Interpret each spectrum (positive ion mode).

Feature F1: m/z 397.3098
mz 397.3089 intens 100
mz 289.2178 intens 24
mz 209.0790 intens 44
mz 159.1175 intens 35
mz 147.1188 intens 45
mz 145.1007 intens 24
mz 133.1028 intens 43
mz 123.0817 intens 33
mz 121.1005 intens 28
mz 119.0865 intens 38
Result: Small ions: 159.1175 C12H15+, 119.0865 C9H11+. Retention 6.6 min.

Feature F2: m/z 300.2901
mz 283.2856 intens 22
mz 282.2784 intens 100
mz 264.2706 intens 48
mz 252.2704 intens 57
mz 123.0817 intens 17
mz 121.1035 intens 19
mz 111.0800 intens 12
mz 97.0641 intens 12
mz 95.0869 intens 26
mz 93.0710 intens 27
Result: A weak lead: SPB 18:1;O2, C18H37NO2, [M+H]+. Retention 6.7 min.
Peak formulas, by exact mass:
  93.0710 C7H9+
  95.0869 C7H11+
  111.0800 C7H11O+
  252.2704 C17H34N+ (loss of CH4O2)
  264.2706 C18H34N+ (loss of 2 H2O)

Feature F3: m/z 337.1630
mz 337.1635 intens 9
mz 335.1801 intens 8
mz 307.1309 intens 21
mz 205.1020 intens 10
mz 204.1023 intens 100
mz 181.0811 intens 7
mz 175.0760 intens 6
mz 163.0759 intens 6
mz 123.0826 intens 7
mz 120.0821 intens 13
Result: Small ions: 120.0821 C8H10N+. Retention 3.4 min.

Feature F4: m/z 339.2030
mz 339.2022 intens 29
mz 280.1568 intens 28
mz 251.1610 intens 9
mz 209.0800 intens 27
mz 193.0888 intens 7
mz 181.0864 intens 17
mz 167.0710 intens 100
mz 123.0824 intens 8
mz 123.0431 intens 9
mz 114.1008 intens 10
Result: Ranked ion formulas (unconfirmed): C16H27N4O4+ (58% of fragment height). Retention 2.7 min.

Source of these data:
Organism listed for the study: Homo sapiens
Instrument: maXis
Sample metadata: extract: ethanol; method: C18 RP-UHPLC, positive polarity, Bruker maXis Impact
Title: CIAO C18-LC-MS/MS Positive Polarity
Accession: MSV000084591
